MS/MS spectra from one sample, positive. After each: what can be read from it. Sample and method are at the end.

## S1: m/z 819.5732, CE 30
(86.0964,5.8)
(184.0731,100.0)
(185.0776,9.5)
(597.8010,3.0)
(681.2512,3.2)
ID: Ion formula probably C47H81NO8P+. What was isolated is the M+1 isotope of that ion. (p = 0.80). It comes off at 9.5 min.

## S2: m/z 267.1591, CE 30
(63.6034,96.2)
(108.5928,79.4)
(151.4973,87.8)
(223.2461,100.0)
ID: Ion formula probably C15H23O4+. This scan alone may not settle the call. Much of the strong signal is not assigned to this ion. It comes off at 9.5 min.

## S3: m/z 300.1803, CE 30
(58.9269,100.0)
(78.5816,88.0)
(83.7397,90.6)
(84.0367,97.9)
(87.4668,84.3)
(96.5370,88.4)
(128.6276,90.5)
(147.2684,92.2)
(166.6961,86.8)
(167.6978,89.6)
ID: Ion formula probably C15H26NO5+. Another ion of the same compound would help confirm this. Much of the strong signal is not assigned to this ion. It comes off at 9.5 min.

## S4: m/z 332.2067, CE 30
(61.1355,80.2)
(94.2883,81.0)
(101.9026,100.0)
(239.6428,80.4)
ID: Composition C16H30NO6+; not identified further. This scan alone may not settle the call. Much of the strong signal is not assigned to this ion. It comes off at 9.4 min.

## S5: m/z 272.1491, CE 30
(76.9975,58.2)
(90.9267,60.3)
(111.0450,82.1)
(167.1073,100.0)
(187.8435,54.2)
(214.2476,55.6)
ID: Composition C13H22NO5+; not identified further. This scan alone may not settle the call. Much of the strong signal is not assigned to this ion. It comes off at 9.5 min.

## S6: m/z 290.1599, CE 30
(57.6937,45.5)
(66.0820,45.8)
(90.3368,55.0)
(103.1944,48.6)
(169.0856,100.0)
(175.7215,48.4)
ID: Composition C13H24NO6+; not identified further. This scan alone may not settle the call. Much of the strong signal is not assigned to this ion. It comes off at 9.5 min.

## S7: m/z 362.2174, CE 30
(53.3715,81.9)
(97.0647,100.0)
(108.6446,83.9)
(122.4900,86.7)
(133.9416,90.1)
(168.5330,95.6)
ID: Ion formula probably C17H32NO7+. This scan alone may not settle the call. Much of the strong signal is not assigned to this ion. It comes off at 9.5 min.

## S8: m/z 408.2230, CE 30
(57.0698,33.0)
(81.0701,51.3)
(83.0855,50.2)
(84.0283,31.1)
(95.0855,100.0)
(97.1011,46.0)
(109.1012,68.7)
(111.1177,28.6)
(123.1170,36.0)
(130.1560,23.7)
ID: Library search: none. Tentative formulas, best first: C18H34NO9+ 0.86. If right, neutral C18H30O9, [M+NH4]+. If C18H34NO9+: peaks explained: 123.1170 C9H15+, 109.1012 C8H13+, 97.1011 C7H13+, 95.0855 C7H11+, 83.0855 C6H11+, 81.0701 C6H9+, 57.0698 C4H9+. The spectrum may be mixed. It comes off at 9.5 min.

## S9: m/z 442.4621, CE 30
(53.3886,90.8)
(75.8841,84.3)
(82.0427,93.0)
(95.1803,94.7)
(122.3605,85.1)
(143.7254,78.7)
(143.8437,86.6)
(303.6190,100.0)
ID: Ion formula probably C28H60NO2+. This scan alone may not settle the call. Much of the strong signal is not assigned to this ion. It comes off at 9.5 min.

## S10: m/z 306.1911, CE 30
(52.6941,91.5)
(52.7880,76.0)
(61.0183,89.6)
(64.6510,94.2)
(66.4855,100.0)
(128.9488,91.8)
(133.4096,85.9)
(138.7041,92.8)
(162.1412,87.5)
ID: Ion formula probably C14H28NO6+. This scan alone may not settle the call. Much of the strong signal is not assigned to this ion. It comes off at 9.5 min.

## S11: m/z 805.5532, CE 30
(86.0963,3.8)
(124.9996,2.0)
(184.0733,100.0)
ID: Ion formula probably C44H80NNaO8P+. What was isolated is the M+1 isotope of that ion. (p = 0.53). It comes off at 9.5 min.

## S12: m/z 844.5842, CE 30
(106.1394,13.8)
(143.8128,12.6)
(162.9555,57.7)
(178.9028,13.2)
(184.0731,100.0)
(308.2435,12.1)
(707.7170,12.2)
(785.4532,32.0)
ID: Ion formula probably C49H83NO8P+. This scan alone may not settle the call. Much of the strong signal is not assigned to this ion. It comes off at 9.5 min.

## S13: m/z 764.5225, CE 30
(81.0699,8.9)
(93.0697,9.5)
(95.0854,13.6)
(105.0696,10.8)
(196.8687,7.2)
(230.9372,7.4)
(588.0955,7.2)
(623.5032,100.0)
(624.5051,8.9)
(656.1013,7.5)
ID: Composition C43H75NO8P+; not identified further. This scan alone may not settle the call. (p = 0.98). It comes off at 9.4 min.
Annotated peaks: 623.5032 C41H67O4+ | 105.0696 C8H9+ | 95.0854 C7H11+ | 93.0697 C7H9+ | 81.0699 C6H9+

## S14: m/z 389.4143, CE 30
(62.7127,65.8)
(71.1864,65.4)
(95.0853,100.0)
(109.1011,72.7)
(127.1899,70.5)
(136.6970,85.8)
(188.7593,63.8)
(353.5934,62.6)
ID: Ion formula probably C28H53+. Much of the strong signal is not assigned to this ion. It comes off at 9.5 min.

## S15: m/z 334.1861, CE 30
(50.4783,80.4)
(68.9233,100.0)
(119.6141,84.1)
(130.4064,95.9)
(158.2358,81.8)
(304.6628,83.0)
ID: Composition C15H28NO7+; not identified further. This scan alone may not settle the call. Much of the strong signal is not assigned to this ion. It comes off at 9.5 min.

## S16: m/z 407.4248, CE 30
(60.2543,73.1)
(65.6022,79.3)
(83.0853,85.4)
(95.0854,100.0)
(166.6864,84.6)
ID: Ion formula probably C28H55O+. Another ion of the same compound would help confirm this. Much of the strong signal is not assigned to this ion. It comes off at 9.5 min.

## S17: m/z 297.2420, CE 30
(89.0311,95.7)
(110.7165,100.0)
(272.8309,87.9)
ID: Ion formula probably C18H33O3+. This scan alone may not settle the call. Much of the strong signal is not assigned to this ion. The spectrum may be mixed. It comes off at 9.4 min.

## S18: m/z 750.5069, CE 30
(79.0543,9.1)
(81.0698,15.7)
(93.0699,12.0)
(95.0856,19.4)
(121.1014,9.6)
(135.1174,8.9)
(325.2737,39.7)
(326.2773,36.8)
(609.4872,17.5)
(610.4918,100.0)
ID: Composition C42H73NO8P+; not identified further. It comes off at 9.4 min.

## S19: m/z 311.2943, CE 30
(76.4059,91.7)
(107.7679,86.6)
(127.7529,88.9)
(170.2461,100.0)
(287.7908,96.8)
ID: Ion formula probably C20H39O2+. This scan alone may not settle the call. Much of the strong signal is not assigned to this ion. It comes off at 9.4 min.

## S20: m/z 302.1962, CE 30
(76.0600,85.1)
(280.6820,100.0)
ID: Ion formula probably C15H28NO5+. This scan alone may not settle the call. Much of the strong signal is not assigned to this ion. It comes off at 9.5 min.

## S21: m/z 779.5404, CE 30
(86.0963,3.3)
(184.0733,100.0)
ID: Ion formula probably C42H78NNaO8P+. What was isolated is the M+1 isotope of that ion. (p = 0.79). It comes off at 9.5 min.

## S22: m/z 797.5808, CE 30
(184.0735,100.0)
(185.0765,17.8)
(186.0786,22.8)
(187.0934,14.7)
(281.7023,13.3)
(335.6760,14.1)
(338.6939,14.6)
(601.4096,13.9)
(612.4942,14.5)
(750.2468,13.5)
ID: Likely the lipid PC 36:5 (C44H78NO8P, [M+NH4]+). (p = 0.71). It comes off at 9.5 min.
Annotated peaks: 612.4942 C32H71NO7P+ | 601.4096 C32H60NO7P+• | 184.0735 C5H15NO4P+

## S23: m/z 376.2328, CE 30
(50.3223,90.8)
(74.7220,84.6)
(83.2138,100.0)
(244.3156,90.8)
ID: Ion formula probably C18H34NO7+. This scan alone may not settle the call. Much of the strong signal is not assigned to this ion. It comes off at 9.5 min.

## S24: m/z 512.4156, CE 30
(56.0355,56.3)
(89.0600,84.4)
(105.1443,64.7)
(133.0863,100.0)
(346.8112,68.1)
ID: Ion C26H58NO8+, likely [M+NH4]+ of C26H54O8; structure open. Much of the strong signal is not assigned to this ion. It comes off at 9.5 min.

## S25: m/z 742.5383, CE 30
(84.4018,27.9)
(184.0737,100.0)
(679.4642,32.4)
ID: Ion formula probably C41H77NO8P+. It comes off at 9.5 min.
Annotated peaks: 184.0737 C5H15NO4P+

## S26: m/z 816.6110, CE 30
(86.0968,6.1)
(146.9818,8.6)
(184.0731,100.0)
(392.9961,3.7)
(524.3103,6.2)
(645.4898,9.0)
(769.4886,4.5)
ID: Ion formula probably C45H87NO9P+. This scan alone may not settle the call. (p = 0.79). It comes off at 9.5 min.
Annotated peaks: 184.0731 C5H15NO4P+ | 86.0968 C5H12N+

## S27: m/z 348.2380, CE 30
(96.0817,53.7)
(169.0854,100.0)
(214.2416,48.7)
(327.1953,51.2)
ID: Ion formula probably C17H34NO6+. The spectrum may be mixed. It comes off at 9.4 min.

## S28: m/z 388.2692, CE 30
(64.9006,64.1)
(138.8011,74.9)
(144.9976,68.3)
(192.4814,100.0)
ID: Ion formula probably C20H38NO6+. This scan alone may not settle the call. Much of the strong signal is not assigned to this ion. The spectrum may be mixed. It comes off at 9.5 min.

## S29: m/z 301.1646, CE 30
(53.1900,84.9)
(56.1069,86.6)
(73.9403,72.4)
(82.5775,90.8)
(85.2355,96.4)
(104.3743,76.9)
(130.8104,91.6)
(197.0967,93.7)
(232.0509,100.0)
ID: Composition C15H25O6+; not identified further. Another ion of the same compound would help confirm this. Much of the strong signal is not assigned to this ion. It comes off at 9.5 min.

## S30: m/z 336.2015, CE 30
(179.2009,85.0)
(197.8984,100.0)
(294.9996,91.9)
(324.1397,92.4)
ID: Ion formula probably C15H30NO7+. Another ion of the same compound would help confirm this. Much of the strong signal is not assigned to this ion. It comes off at 9.5 min.

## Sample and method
Source: Caenorhabditis elegans
Instrument: Thermo Orbitrap ID-X Tribrid
Run details: material: whole worms (day 1 adults); medium: NGM plates with OP50, 51 mM NaCl; genotype: osm-8(dr170) ptr-23(dr180) double mutant; time: day 1 adult; method: positive mode lipidomics, C18; sample source: C.Elegans tissue
Project: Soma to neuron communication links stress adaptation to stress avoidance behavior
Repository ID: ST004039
